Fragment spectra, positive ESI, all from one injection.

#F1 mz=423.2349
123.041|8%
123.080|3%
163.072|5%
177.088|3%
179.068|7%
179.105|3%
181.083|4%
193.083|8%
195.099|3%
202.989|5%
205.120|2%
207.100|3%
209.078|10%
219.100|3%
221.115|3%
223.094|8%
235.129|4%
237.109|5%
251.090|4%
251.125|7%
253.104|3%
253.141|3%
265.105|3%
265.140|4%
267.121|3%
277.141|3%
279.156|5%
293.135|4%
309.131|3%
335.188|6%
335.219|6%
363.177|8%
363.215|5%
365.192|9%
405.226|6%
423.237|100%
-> C21H36NaO7+; most likely C21H36O7 as [M+Na]+. No structure assigned. Confidence 0.78. RT = 7.0 min.
Assigned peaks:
  123.041 C5H8NaO2+
  163.072 C8H12NaO2+
  177.088 C9H14NaO2+
  179.068 C8H12NaO3+
  179.105 C11H15O2+
  181.083 C8H14NaO3+
  193.083 C9H14NaO3+
  205.120 C11H18NaO2+
  209.078 C9H14NaO4+
  223.094 C10H16NaO4+
  235.129 C12H20NaO3+ (C9H16O4 lost)
  237.109 C11H18NaO4+ (C10H18O3 lost)
  265.105 C12H18NaO5+ (C9H18O2 lost)
  265.140 C13H22NaO4+ (C8H14O3 lost)
  277.141 C14H22NaO4+ (C7H14O3 lost)
  293.135 C14H22NaO5+ (C7H14O2 lost)
  309.131 C14H22NaO6+ (C7H14O lost)
  363.177 C18H28NaO6+ (C3H8O lost)
  405.226 C21H34NaO6+ (H2O lost)
  423.237 C21H36NaO7+ precursor

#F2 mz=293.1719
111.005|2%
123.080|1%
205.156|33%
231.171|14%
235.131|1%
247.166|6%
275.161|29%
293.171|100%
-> C15H26NaO4+; most likely C15H26O4 as [M+Na]+. No structure assigned. Confidence 0.85. RT = 6.7 min.
Assigned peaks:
  111.005 C3H4NaO3+ (C12H22O lost)
  205.156 C12H22NaO+ (C3H4O3 lost)
  231.171 C14H24NaO+ (CH2O3 lost)
  247.166 C14H24NaO2+ (CH2O2 lost)
  275.161 C15H24NaO3+ (H2O lost)
  293.171 C15H26NaO4+ precursor

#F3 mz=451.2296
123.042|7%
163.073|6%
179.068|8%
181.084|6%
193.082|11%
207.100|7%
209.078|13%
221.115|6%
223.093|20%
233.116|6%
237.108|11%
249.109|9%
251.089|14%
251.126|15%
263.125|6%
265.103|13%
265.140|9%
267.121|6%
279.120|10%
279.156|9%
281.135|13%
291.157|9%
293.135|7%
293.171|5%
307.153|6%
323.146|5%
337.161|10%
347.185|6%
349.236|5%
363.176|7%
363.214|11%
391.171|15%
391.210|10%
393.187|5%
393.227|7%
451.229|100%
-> Tentative composition C22H36NaO8+. Confidence 0.65. RT = 6.9 min.
Assigned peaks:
  123.042 C5H8NaO2+
  163.073 C8H12NaO2+
  179.068 C8H12NaO3+
  181.084 C10H13O3+
  193.082 C9H14NaO3+
  209.078 C9H14NaO4+
  223.093 C10H16NaO4+
  233.116 C14H17O3+
  237.108 C11H18NaO4+
  265.103 C12H18NaO5+ (C10H18O3 lost)
  265.140 C13H22NaO4+ (C9H14O4 lost)
  267.121 C14H19O5+ (C8H17NaO3 lost)
  293.171 C15H26NaO4+ (C7H10O4 lost)
  307.153 C17H23O5+ (C5H13NaO3 lost)
  347.185 C20H27O5+ (C2H9NaO3 lost)
  391.171 C19H28NaO7+ (C3H8O lost)
  393.227 C22H33O6+ (H3NaO2 lost)
  451.229 C22H36NaO8+ precursor

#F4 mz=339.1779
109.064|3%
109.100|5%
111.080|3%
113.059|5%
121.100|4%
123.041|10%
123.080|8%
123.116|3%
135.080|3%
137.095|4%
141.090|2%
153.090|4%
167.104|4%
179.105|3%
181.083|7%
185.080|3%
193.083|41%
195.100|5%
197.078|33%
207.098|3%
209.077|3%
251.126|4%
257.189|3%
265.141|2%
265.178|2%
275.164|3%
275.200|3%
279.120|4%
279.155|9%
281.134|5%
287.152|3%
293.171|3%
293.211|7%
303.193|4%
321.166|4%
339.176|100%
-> Tentative composition C16H28NaO6+. Another ion of the same compound would help confirm this. Confidence 0.57. RT = 6.8 min.
Assigned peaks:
  109.064 C7H9O+
  109.100 C8H13+
  111.080 C7H11O+
  113.059 C6H9O2+
  121.100 C9H13+
  123.041 C5H8NaO2+
  123.116 C9H15+
  135.080 C9H11O+
  137.095 C9H13O+
  141.090 C8H13O2+ (C8H15NaO4 lost)
  153.090 C9H13O2+ (C7H15NaO4 lost)
  167.104 C8H16NaO2+ (C8H12O4 lost)
  179.105 C11H15O2+ (C5H13NaO4 lost)
  181.083 C8H14NaO3+ (C8H14O3 lost)
  185.080 C9H13O4+ (C7H15NaO2 lost)
  193.083 C9H14NaO3+ (C7H14O3 lost)
  197.078 C8H14NaO4+ (C8H14O2 lost)
  207.098 C10H16NaO3+ (C6H12O3 lost)
  209.077 C9H14NaO4+ (C7H14O2 lost)
  279.120 C13H20NaO5+ (C3H8O lost)
  279.155 C14H24NaO4+ (C2H4O2 lost)
  281.134 C13H22NaO5+ (C3H6O lost)
  293.171 C15H26NaO4+ (CH2O2 lost)
  321.166 C16H26NaO5+ (H2O lost)
  339.176 C16H28NaO6+ precursor

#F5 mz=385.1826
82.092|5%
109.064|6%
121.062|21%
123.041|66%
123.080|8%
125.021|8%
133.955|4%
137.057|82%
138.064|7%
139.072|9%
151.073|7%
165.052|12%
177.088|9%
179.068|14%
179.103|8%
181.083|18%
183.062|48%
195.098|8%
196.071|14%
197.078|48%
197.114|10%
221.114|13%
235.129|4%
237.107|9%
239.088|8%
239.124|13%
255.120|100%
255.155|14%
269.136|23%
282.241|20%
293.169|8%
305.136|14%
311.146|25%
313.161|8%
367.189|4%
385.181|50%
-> Tentative composition C17H30NaO8+. Confidence 0.60. RT = 6.9 min.
Assigned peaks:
  109.064 C7H9O+
  121.062 C6H10NaO+
  123.041 C5H8NaO2+
  125.021 C4H6NaO3+
  137.057 C6H10NaO2+
  139.072 C6H12NaO2+
  151.073 C7H12NaO2+
  165.052 C7H10NaO3+
  177.088 C9H14NaO2+
  179.068 C8H12NaO3+
  179.103 C9H16NaO2+
  181.083 C8H14NaO3+
  183.062 C7H12NaO4+
  195.098 C9H16NaO3+ (C8H14O5 lost)
  197.078 C8H14NaO4+ (C9H16O4 lost)
  197.114 C9H18NaO3+ (C8H12O5 lost)
  221.114 C11H18NaO3+ (C6H12O5 lost)
  235.129 C12H20NaO3+ (C5H10O5 lost)
  237.107 C11H18NaO4+ (C6H12O4 lost)
  239.088 C10H16NaO5+ (C7H14O3 lost)
  239.124 C11H20NaO4+ (C6H10O4 lost)
  255.155 C12H24NaO4+ (C5H6O4 lost)
  293.169 C15H26NaO4+ (C2H4O4 lost)
  385.181 C17H30NaO8+ precursor

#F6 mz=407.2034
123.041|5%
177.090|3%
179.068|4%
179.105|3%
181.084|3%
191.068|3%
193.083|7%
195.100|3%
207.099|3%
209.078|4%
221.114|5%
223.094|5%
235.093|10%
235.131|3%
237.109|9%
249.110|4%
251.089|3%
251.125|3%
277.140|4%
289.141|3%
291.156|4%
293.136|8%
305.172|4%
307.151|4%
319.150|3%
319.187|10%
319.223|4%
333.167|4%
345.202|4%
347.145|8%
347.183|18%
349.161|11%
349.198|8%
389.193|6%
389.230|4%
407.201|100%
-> C20H32NaO7+; most likely C20H32O7 as [M+Na]+. No structure assigned. Confidence 0.77. RT = 6.9 min.
Assigned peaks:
  123.041 C5H8NaO2+
  177.090 C11H13O2+
  179.068 C8H12NaO3+
  179.105 C11H15O2+
  191.068 C9H12NaO3+
  193.083 C9H14NaO3+
  207.099 C10H16NaO3+
  209.078 C9H14NaO4+ (C11H18O3 lost)
  221.114 C11H18NaO3+ (C9H14O4 lost)
  223.094 C10H16NaO4+ (C10H16O3 lost)
  235.093 C11H16NaO4+ (C9H16O3 lost)
  237.109 C11H18NaO4+ (C9H14O3 lost)
  345.202 C19H30NaO4+ (CH2O3 lost)
  347.145 C17H24NaO6+ (C3H8O lost)
  347.183 C18H28NaO5+ (C2H4O2 lost)
  389.193 C20H30NaO6+ (H2O lost)
  407.201 C20H32NaO7+ precursor

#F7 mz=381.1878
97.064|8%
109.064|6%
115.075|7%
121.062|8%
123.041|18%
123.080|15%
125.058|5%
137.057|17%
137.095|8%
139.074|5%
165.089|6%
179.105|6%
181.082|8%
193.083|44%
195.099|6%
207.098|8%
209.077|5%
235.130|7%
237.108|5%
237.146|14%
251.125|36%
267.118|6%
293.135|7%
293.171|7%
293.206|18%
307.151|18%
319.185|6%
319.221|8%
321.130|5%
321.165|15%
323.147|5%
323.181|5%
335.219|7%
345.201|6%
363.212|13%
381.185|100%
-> Tentative composition C18H30NaO7+. Confidence 0.60. RT = 6.9 min.
Assigned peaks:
  97.064 C6H9O+
  109.064 C7H9O+
  115.075 C6H11O2+
  121.062 C6H10NaO+
  123.041 C5H8NaO2+
  125.058 C7H9O2+
  137.057 C6H10NaO2+
  137.095 C9H13O+
  139.074 C8H11O2+
  165.089 C8H14NaO2+
  179.105 C11H15O2+
  181.082 C8H14NaO3+
  193.083 C9H14NaO3+ (C9H16O4 lost)
  195.099 C9H16NaO3+ (C9H14O4 lost)
  207.098 C10H16NaO3+ (C8H14O4 lost)
  209.077 C9H14NaO4+ (C9H16O3 lost)
  235.130 C12H20NaO3+ (C6H10O4 lost)
  237.108 C11H18NaO4+ (C7H12O3 lost)
  251.125 C12H20NaO4+ (C6H10O3 lost)
  267.118 C12H20NaO5+ (C6H10O2 lost)
  293.171 C15H26NaO4+ (C3H4O3 lost)
  293.206 C16H30NaO3+ (C2O4 lost)
  319.185 C17H28NaO4+ (CH2O3 lost)
  321.130 C15H22NaO6+ (C3H8O lost)
  321.165 C16H26NaO5+ (C2H4O2 lost)
  323.181 C16H28NaO5+ (C2H2O2 lost)
  381.185 C18H30NaO7+ precursor

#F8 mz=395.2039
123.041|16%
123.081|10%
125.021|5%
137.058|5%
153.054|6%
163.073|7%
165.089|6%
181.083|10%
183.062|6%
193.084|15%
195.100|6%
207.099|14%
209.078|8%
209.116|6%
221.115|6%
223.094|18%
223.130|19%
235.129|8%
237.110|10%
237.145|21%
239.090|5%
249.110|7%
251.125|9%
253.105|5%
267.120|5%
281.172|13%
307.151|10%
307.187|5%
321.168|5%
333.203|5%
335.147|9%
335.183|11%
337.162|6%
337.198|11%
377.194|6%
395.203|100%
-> Tentative composition C19H32NaO7+. Another ion of the same compound would help confirm this. Confidence 0.70. RT = 7.0 min.
Assigned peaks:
  123.041 C5H8NaO2+
  125.021 C4H6NaO3+
  137.058 C6H10NaO2+
  153.054 C8H9O3+
  163.073 C8H12NaO2+
  165.089 C8H14NaO2+
  181.083 C8H14NaO3+
  183.062 C7H12NaO4+
  195.100 C11H15O3+
  207.099 C10H16NaO3+ (C9H16O4 lost)
  209.078 C9H14NaO4+ (C10H18O3 lost)
  209.116 C12H17O3+ (C7H15NaO4 lost)
  223.094 C10H16NaO4+ (C9H16O3 lost)
  223.130 C11H20NaO3+ (C8H12O4 lost)
  235.129 C12H20NaO3+ (C7H12O4 lost)
  237.145 C12H22NaO3+ (C7H10O4 lost)
  239.090 C12H15O5+ (C7H17NaO2 lost)
  249.110 C12H18NaO4+ (C7H14O3 lost)
  333.203 C18H30NaO4+ (CH2O3 lost)
  335.147 C16H24NaO6+ (C3H8O lost)
  377.194 C19H30NaO6+ (H2O lost)
  395.203 C19H32NaO7+ precursor

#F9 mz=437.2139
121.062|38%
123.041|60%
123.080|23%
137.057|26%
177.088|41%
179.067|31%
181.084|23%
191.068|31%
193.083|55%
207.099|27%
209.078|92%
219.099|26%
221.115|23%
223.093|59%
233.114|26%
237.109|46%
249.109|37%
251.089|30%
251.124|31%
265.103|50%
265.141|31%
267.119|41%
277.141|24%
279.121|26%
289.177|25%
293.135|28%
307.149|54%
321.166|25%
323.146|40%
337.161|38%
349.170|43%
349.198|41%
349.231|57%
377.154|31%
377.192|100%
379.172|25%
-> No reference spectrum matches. Formula candidates: C21H34NaO8+ (score 0.19, explains 95%). Losses from the precursor: C2H4O2 to 377.192. RT = 6.8 min

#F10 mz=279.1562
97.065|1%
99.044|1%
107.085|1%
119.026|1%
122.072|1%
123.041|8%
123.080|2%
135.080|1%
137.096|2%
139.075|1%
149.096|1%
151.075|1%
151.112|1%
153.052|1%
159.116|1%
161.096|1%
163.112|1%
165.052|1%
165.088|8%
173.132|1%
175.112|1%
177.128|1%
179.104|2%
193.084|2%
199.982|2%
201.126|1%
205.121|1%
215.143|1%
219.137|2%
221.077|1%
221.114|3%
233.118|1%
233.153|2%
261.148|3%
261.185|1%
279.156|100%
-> Tentative composition C16H23O4+. Confidence 0.84. RT = 6.9 min.
Assigned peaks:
  97.065 C6H9O+ (C10H14O3 lost)
  99.044 C5H7O2+ (C11H16O2 lost)
  107.085 C8H11+ (C8H12O4 lost)
  122.072 C8H10O+•
  135.080 C9H11O+ (C7H12O3 lost)
  137.096 C9H13O+ (C7H10O3 lost)
  139.075 C8H11O2+ (C8H12O2 lost)
  149.096 C10H13O+ (C6H10O3 lost)
  151.075 C9H11O2+ (C7H12O2 lost)
  151.112 C10H15O+ (C6H8O3 lost)
  159.116 C12H15+ (C4H8O4 lost)
  161.096 C11H13O+ (C5H10O3 lost)
  163.112 C11H15O+ (C5H8O3 lost)
  173.132 C13H17+ (C3H6O4 lost)
  175.112 C12H15O+ (C4H8O3 lost)
  177.128 C12H17O+ (C4H6O3 lost)
  193.084 C11H13O3+ (C5H10O lost)
  201.126 C14H17O+ (C2H6O3 lost)
  205.121 C13H17O2+ (C3H6O2 lost)
  215.143 C15H19O+ (CH2O2 + H2O lost)
  219.137 C14H19O2+ (C2H4O2 lost)
  233.118 C14H17O3+ (C2H6O lost)
  233.153 C15H21O2+ (CH2O2 lost)
  261.148 C16H21O3+ (H2O lost)
  279.156 C16H23O4+ precursor

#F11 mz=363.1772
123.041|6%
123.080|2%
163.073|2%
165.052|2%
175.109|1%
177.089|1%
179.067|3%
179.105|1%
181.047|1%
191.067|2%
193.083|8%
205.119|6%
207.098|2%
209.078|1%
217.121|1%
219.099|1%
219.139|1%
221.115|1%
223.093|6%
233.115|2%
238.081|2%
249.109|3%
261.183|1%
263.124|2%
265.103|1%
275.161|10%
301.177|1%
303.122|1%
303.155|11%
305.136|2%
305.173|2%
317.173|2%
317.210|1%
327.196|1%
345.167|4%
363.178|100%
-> Tentative composition C18H28NaO6+. Confidence 0.78. RT = 7.0 min.
Assigned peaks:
  123.041 C5H8NaO2+
  163.073 C8H12NaO2+
  165.052 C7H10NaO3+ (C11H18O3 lost)
  175.109 C10H16NaO+ (C8H12O5 lost)
  177.089 C9H14NaO2+ (C9H14O4 lost)
  179.067 C8H12NaO3+ (C10H16O3 lost)
  179.105 C11H15O2+ (C7H13NaO4 lost)
  181.047 C7H10NaO4+ (C11H18O2 lost)
  191.067 C9H12NaO3+ (C9H16O3 lost)
  193.083 C9H14NaO3+ (C9H14O3 lost)
  205.119 C11H18NaO2+ (C7H10O4 lost)
  207.098 C10H16NaO3+ (C8H12O3 lost)
  209.078 C9H14NaO4+ (C9H14O2 lost)
  219.139 C14H19O2+ (C4H9NaO4 lost)
  223.093 C10H16NaO4+ (C8H12O2 lost)
  263.124 C13H20NaO4+ (C5H8O2 lost)
  265.103 C12H18NaO5+ (C6H10O lost)
  275.161 C15H24NaO3+ (C3H4O3 lost)
  301.177 C17H26NaO3+ (CH2O3 lost)
  303.155 C16H24NaO4+ (C2H4O2 lost)
  317.173 C17H26NaO4+ (CH2O2 lost)
  345.167 C18H26NaO5+ (H2O lost)
  363.178 C18H28NaO6+ precursor

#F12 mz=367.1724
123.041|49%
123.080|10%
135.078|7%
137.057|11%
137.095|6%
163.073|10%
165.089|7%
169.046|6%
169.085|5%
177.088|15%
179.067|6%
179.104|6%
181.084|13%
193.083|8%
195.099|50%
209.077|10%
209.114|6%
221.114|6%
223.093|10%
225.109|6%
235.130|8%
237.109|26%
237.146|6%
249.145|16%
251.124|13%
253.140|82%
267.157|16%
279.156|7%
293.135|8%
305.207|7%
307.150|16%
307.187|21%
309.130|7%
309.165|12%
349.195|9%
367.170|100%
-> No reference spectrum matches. Formula candidates: C17H28NaO7+ (score 0.13, explains 97%). Losses from the precursor: C2H4O2 to 307.150. RT = 6.7 min

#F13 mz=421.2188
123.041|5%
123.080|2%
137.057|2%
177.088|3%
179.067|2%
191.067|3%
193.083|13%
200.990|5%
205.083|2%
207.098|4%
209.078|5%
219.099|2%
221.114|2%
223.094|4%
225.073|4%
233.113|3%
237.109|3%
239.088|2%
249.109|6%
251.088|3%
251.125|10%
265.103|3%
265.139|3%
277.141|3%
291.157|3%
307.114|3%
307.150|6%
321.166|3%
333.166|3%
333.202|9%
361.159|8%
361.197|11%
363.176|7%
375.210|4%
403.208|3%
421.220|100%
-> C21H34NaO7+; most likely C21H34O7 as [M+Na]+. No structure assigned. Confidence 0.81. RT = 7.1 min.
Assigned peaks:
  123.041 C5H8NaO2+
  137.057 C6H10NaO2+
  177.088 C9H14NaO2+
  179.067 C8H12NaO3+
  191.067 C9H12NaO3+
  193.083 C9H14NaO3+
  205.083 C10H14NaO3+
  207.098 C10H16NaO3+
  209.078 C9H14NaO4+
  221.114 C11H18NaO3+
  225.073 C9H14NaO5+ (C12H20O2 lost)
  233.113 C12H18NaO3+ (C9H16O4 lost)
  237.109 C11H18NaO4+ (C10H16O3 lost)
  239.088 C10H16NaO5+ (C11H18O2 lost)
  249.109 C12H18NaO4+ (C9H16O3 lost)
  251.088 C11H16NaO5+ (C10H18O2 lost)
  251.125 C12H20NaO4+ (C9H14O3 lost)
  265.103 C12H18NaO5+ (C9H16O2 lost)
  265.139 C13H22NaO4+ (C8H12O3 lost)
  307.114 C14H20NaO6+ (C7H14O lost)
  333.202 C18H30NaO4+ (C3H4O3 lost)
  361.159 C18H26NaO6+ (C3H8O lost)
  361.197 C19H30NaO5+ (C2H4O2 lost)
  375.210 C20H32NaO5+ (CH2O2 lost)
  403.208 C21H32NaO6+ (H2O lost)
  421.220 C21H34NaO7+ precursor

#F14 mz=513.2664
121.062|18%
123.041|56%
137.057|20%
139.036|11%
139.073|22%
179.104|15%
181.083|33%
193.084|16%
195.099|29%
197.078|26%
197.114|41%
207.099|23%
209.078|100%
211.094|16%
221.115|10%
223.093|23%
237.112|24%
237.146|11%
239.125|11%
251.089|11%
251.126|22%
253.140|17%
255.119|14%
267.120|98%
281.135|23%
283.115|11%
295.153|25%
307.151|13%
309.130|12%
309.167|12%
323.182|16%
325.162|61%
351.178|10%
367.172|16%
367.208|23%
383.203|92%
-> C24H42NaO10+; most likely C24H42O10 as [M+Na]+. No structure assigned. Confidence 0.77. RT = 6.7 min.
Assigned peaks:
  121.062 C6H10NaO+
  123.041 C5H8NaO2+
  137.057 C6H10NaO2+
  139.036 C5H8NaO3+
  139.073 C6H12NaO2+
  179.104 C9H16NaO2+
  181.083 C8H14NaO3+
  197.078 C8H14NaO4+
  197.114 C9H18NaO3+
  209.078 C9H14NaO4+
  223.093 C10H16NaO4+
  237.112 C13H17O4+
  253.140 C12H22NaO4+
  255.119 C11H20NaO5+
  295.153 C16H23O5+
  307.151 C15H24NaO5+
  309.130 C14H22NaO6+
  351.178 C17H28NaO6+ (C7H14O4 lost)
  367.172 C17H28NaO7+ (C7H14O3 lost)
  367.208 C18H32NaO6+ (C6H10O4 lost)

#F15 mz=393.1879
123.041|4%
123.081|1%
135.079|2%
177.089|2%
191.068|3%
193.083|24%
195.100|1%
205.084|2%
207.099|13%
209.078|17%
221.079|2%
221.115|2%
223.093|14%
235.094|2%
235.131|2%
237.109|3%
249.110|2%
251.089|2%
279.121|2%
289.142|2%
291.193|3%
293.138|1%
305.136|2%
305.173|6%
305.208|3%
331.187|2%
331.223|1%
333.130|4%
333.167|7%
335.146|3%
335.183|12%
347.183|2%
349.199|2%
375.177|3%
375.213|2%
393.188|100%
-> Tentative composition C21H29O7+. A better scan would help confirm this. RT = 6.5 min

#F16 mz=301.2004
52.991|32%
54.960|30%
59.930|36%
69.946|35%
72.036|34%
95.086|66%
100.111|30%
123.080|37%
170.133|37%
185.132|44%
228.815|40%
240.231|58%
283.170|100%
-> Tentative composition C14H30NaO5+. Another ion of the same compound would help confirm this. RT = 7.0 min

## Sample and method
MS platform: LTQ Orbitrap Elite
Run type: standard
Material: sea spray aerosol on filter
Data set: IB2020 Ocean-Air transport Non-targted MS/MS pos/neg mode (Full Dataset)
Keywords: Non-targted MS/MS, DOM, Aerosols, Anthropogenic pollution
